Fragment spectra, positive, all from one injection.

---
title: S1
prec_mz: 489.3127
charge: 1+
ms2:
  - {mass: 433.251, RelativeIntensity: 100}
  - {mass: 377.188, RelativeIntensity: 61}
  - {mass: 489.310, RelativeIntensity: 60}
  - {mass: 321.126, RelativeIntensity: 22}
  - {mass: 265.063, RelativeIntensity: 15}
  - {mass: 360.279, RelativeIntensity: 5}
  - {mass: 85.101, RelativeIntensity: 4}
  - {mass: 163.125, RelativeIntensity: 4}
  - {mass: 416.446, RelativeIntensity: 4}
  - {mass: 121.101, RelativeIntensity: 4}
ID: No confident formula. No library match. RT 11.4 min.

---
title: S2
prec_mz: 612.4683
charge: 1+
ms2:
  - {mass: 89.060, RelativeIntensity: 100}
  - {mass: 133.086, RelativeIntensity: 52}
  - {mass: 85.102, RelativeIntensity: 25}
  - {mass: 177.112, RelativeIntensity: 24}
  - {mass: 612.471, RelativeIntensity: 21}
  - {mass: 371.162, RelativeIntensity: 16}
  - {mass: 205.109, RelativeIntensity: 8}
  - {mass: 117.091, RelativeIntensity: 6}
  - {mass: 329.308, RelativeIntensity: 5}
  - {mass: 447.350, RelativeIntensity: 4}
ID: By mass alone: 133.086 C6H13O3+, 117.091 C6H13O2+, 89.060 C4H9O2+, 85.102 C6H13+. No confident formula. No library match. RT 11.4 min.

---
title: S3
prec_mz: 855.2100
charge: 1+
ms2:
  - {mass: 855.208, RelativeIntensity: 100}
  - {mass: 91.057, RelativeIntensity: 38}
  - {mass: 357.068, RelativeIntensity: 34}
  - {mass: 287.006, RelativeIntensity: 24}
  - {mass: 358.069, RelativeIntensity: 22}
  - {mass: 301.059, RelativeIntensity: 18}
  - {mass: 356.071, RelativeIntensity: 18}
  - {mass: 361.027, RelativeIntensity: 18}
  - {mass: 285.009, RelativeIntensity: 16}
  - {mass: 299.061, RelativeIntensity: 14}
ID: No confident formula. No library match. RT 11.5 min.

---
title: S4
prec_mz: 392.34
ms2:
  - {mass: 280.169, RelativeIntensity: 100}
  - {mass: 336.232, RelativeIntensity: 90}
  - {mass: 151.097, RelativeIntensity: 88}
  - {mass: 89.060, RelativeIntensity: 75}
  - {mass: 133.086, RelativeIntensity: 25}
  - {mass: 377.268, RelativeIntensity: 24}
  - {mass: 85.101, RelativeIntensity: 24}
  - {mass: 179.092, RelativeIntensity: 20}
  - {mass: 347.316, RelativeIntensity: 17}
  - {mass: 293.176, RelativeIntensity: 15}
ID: By mass alone: 151.097 C6H15O4+, 133.086 C6H13O3+, 89.060 C4H9O2+, 85.101 C6H13+. No confident formula. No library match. RT 11.6 min.

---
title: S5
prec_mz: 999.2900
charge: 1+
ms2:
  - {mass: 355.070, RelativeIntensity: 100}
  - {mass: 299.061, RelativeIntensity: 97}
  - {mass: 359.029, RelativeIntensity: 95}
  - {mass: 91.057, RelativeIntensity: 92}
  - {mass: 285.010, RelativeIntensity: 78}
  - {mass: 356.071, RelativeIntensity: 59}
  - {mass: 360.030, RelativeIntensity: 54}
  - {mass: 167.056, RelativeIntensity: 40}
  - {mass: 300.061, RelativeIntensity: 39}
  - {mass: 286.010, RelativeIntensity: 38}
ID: Likely siloxane background ion. RT 11.8 min.

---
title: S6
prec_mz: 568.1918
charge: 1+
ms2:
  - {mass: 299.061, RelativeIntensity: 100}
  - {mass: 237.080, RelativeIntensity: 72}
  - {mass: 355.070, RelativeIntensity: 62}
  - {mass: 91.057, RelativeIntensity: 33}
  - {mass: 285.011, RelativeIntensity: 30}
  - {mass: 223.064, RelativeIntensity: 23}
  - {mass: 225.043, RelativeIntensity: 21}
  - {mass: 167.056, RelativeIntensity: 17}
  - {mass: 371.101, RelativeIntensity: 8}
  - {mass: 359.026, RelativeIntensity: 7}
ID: Likely siloxane background ion. RT 11.8 min.

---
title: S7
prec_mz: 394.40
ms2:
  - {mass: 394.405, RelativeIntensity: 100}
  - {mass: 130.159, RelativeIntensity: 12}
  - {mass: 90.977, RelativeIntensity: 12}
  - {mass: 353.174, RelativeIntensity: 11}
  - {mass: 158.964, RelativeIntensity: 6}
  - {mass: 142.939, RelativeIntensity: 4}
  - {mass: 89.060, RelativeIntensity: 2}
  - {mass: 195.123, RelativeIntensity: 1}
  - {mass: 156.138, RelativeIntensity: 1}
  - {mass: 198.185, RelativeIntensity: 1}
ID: By mass alone: 156.138 C9H18NO+, 130.159 C8H20N+, 89.060 C4H9O2+. No confident formula. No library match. RT 11.8 min.

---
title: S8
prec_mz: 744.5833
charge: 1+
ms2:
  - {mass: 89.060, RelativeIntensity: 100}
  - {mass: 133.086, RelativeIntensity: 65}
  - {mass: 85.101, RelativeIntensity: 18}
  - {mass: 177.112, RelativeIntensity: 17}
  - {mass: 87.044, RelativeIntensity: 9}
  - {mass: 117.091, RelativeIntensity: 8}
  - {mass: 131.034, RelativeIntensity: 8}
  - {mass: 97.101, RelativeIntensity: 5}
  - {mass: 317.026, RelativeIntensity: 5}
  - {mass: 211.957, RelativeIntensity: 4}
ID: By mass alone: 133.086 C6H13O3+, 131.034 C5H7O4+, 117.091 C6H13O2+, 97.101 C7H13+, 89.060 C4H9O2+, 87.044 C4H7O2+, 85.101 C6H13+. No confident formula. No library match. RT 11.8 min.

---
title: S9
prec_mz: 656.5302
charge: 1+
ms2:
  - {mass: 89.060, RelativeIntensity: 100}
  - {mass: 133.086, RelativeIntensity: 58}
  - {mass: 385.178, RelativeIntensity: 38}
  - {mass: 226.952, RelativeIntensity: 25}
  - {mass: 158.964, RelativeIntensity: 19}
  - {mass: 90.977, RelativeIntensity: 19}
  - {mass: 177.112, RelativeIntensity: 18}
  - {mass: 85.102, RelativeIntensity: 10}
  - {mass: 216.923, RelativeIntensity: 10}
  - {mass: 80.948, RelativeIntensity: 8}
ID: By mass alone: 133.086 C6H13O3+, 89.060 C4H9O2+, 85.102 C6H13+. No confident formula. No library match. RT 11.8 min.

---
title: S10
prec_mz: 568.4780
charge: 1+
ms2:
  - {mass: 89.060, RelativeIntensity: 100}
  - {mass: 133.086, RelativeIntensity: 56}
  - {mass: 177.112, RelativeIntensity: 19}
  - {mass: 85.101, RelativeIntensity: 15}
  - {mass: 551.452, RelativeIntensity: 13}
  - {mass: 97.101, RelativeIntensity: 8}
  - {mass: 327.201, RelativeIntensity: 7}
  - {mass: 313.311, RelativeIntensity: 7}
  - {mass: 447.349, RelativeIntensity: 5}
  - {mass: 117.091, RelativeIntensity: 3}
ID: By mass alone: 133.086 C6H13O3+, 97.101 C7H13+, 89.060 C4H9O2+, 85.101 C6H13+. No confident formula. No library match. RT 11.9 min.

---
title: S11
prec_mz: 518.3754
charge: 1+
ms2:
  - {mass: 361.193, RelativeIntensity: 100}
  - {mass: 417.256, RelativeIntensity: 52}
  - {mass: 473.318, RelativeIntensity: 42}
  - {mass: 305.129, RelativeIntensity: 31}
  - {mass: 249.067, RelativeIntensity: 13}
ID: No confident formula. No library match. RT 11.9 min.

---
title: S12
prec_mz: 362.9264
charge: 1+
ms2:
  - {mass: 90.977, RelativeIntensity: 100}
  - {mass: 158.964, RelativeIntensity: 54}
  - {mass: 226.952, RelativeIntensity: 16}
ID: Probably not a sample metabolite as such: salt cluster ion, C5H5O10Na6+. RT 11.9 min.

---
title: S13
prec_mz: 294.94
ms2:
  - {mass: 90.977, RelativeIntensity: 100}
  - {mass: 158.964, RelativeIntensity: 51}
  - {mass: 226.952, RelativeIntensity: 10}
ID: Likely inorganic or metal-containing ion. RT 12.0 min.

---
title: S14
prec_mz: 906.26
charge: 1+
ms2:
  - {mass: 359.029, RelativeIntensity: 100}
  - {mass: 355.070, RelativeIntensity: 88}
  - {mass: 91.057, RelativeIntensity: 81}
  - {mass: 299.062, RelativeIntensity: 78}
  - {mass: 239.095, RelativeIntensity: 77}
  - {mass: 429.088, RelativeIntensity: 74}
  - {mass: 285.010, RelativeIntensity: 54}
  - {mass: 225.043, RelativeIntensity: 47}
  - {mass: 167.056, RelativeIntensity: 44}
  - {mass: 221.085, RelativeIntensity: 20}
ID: Likely siloxane background ion. RT 12.0 min.

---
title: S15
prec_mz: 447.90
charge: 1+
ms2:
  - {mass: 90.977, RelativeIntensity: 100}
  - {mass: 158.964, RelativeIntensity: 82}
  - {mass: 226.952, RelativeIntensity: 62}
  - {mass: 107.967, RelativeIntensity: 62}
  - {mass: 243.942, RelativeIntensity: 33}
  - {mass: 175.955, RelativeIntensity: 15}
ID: Likely inorganic or metal-containing ion. RT 12.1 min.

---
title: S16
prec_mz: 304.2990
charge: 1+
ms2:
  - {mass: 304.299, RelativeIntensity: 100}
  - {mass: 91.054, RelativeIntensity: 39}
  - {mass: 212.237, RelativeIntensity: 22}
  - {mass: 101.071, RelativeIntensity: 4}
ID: By mass alone: 101.071 C4H9N2O+, 91.054 C7H7+. No confident formula. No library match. RT 12.2 min.

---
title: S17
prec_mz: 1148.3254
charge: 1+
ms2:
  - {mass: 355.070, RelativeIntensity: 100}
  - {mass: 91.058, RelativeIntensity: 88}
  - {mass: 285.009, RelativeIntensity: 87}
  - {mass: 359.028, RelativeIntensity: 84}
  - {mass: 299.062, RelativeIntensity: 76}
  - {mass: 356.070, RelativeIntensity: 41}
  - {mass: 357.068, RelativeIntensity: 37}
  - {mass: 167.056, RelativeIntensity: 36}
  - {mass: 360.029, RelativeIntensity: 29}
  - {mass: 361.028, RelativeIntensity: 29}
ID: Likely siloxane background ion. RT 12.3 min.

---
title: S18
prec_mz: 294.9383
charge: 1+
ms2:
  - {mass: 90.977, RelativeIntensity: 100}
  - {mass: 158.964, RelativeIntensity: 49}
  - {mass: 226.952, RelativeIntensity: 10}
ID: Likely inorganic or metal-containing ion. RT 12.4 min.

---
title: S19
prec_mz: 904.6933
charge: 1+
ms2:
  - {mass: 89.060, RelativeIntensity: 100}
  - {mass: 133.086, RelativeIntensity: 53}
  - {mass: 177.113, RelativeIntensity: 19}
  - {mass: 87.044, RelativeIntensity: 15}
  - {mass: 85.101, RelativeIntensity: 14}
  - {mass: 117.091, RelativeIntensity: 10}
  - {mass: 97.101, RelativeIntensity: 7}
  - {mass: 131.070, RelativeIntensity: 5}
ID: By mass alone: 133.086 C6H13O3+, 131.070 C6H11O3+, 117.091 C6H13O2+, 97.101 C7H13+, 89.060 C4H9O2+, 87.044 C4H7O2+, 85.101 C6H13+. No confident formula. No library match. RT 12.4 min.

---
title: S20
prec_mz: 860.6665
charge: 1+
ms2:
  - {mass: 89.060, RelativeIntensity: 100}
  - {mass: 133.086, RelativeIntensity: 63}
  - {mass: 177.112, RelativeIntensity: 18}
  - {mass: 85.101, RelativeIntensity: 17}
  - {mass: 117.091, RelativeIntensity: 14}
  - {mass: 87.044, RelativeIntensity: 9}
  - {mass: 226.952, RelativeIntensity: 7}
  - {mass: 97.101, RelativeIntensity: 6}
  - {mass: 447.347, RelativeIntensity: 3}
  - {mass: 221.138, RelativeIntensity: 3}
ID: By mass alone: 133.086 C6H13O3+, 117.091 C6H13O2+, 97.101 C7H13+, 89.060 C4H9O2+, 87.044 C4H7O2+, 85.101 C6H13+. No confident formula. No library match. RT 12.5 min.

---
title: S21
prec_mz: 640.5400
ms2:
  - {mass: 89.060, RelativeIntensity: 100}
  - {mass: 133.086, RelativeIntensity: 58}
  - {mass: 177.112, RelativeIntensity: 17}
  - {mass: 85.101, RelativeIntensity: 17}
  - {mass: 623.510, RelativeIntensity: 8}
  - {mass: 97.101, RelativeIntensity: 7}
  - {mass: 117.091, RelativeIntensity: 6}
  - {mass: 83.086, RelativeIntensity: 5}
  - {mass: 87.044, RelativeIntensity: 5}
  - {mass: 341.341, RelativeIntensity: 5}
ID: By mass alone: 133.086 C6H13O3+, 117.091 C6H13O2+, 97.101 C7H13+, 89.060 C4H9O2+, 85.101 C6H13+. No confident formula. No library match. RT 12.6 min.

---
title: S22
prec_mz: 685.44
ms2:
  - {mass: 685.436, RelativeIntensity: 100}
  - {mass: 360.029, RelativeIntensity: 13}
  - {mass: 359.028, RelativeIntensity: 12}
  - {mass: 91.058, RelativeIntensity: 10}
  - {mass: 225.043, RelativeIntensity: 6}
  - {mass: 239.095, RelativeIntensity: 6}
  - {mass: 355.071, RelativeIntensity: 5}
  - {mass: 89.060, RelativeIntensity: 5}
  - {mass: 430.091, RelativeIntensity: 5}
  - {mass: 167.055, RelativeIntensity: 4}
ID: Likely siloxane background ion. RT 12.6 min.

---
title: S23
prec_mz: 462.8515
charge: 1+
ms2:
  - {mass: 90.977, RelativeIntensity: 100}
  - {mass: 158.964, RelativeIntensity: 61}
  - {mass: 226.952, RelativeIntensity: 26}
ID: Probably not a sample metabolite as such: salt cluster ion, C4H8O10Cl2Na6K+. RT 12.9 min.

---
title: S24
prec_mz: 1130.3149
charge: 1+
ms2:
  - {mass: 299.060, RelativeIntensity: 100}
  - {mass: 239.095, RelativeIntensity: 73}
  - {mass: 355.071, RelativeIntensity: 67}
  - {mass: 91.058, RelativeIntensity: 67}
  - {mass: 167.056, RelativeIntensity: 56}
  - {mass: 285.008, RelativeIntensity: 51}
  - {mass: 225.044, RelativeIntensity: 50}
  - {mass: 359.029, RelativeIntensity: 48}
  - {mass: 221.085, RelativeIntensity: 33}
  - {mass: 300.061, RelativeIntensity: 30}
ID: Likely siloxane background ion. RT 12.9 min.

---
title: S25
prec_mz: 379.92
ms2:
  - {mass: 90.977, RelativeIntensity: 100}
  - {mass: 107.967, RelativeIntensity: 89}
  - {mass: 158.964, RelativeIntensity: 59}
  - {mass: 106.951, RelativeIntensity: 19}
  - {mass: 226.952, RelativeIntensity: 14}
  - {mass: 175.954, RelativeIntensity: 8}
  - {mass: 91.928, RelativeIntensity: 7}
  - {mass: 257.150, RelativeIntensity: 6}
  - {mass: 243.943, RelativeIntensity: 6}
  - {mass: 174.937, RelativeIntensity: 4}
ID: Likely inorganic or metal-containing ion. RT 13.1 min.

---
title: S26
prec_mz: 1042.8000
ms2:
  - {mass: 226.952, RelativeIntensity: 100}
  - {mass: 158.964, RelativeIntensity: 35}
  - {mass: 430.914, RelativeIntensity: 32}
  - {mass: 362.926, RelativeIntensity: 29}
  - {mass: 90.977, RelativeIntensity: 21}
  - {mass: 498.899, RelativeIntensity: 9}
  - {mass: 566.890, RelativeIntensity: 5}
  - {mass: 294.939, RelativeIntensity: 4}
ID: Probably not a sample metabolite as such: salt cluster ion, C15H11O26F6Na14+. RT 13.1 min.

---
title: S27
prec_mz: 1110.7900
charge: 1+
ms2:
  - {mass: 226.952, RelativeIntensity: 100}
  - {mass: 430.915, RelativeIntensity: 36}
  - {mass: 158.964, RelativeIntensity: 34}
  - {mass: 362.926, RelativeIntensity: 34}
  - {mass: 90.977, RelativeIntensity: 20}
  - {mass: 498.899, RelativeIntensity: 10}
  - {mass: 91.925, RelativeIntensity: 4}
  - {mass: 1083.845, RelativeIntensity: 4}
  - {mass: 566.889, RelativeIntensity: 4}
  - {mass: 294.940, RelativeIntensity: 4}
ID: Probably not a sample metabolite as such: salt cluster ion, C16H12O28F6Na15+. RT 13.1 min.

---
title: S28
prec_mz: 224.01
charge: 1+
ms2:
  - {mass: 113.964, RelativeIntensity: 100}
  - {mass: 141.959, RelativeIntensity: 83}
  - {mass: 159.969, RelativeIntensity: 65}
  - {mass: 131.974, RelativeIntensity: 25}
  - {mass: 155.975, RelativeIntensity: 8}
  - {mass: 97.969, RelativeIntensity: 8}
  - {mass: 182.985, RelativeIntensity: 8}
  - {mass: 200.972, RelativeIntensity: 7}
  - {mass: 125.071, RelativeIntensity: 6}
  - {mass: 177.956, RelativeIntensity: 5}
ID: Likely inorganic or metal-containing ion. RT 13.2 min.

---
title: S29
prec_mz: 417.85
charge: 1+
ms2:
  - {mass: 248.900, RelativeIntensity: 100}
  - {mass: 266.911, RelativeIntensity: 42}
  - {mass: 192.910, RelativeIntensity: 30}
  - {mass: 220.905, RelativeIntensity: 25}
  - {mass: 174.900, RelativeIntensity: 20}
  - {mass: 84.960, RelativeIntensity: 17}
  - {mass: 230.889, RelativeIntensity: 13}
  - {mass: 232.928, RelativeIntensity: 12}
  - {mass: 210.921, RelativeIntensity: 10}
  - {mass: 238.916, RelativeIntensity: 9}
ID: Likely inorganic or metal-containing ion. RT 13.2 min.

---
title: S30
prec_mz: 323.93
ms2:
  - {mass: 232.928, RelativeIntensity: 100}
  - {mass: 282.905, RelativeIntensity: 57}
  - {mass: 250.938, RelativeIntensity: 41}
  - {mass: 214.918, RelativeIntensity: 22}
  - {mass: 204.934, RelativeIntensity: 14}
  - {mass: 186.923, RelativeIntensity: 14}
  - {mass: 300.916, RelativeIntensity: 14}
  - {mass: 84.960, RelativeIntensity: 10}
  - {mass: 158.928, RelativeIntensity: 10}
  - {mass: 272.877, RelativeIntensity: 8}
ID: Likely inorganic or metal-containing ion. RT 13.2 min.

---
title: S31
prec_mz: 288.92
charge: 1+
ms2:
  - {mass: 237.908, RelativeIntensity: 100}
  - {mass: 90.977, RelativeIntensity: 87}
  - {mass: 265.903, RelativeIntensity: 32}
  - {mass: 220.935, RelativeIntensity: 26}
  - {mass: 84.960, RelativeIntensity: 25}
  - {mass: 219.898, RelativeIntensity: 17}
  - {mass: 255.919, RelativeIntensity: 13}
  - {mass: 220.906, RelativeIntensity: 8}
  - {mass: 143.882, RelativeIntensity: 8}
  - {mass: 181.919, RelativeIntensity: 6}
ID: Likely inorganic or metal-containing ion. RT 13.4 min.

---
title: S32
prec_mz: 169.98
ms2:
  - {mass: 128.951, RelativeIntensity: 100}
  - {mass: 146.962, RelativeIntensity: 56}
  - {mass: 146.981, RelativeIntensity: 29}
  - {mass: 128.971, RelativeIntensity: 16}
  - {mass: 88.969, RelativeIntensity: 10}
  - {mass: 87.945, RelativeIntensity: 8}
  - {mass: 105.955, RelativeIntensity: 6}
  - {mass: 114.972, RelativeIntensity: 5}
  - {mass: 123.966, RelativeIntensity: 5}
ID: Likely inorganic or metal-containing ion. RT 13.6 min.

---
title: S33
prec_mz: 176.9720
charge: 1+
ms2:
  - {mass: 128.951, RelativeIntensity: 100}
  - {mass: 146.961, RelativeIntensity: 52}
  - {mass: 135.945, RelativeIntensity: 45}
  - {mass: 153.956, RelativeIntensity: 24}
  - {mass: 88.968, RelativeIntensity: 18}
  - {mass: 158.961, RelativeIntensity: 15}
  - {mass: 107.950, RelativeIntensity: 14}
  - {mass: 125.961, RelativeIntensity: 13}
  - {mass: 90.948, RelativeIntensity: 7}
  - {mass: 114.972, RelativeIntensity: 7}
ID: Likely inorganic or metal-containing ion. RT 14.3 min.

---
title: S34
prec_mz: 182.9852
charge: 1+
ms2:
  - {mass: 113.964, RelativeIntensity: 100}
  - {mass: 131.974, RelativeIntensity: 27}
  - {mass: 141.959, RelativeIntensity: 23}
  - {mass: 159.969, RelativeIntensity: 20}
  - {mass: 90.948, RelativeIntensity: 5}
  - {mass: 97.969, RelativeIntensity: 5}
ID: Likely inorganic or metal-containing ion. RT 14.4 min.

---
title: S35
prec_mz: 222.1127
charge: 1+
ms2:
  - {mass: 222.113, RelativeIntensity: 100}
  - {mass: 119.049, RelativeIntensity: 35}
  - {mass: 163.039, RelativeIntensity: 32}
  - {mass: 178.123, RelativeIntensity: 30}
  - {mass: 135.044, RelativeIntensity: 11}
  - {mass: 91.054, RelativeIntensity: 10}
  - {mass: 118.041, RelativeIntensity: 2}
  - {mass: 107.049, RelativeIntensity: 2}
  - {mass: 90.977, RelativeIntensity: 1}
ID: By mass alone: 91.054 C7H7+. No confident formula. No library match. RT 14.7 min.

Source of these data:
Source given for the study: environmental samples
Mass spectrometer: Q Exactive
Preparation in this study: Seawater dissolved organic matter extracted by solid phase extraction on PPL cartridges; analysed by LC-MS/MS on a Q Exactive.
Sample metadata: extract: PPL solid phase extraction; material: coral reef seawater dissolved organic matter; setting: coral reef
Data set: Coral Reef DOM - HRAMP
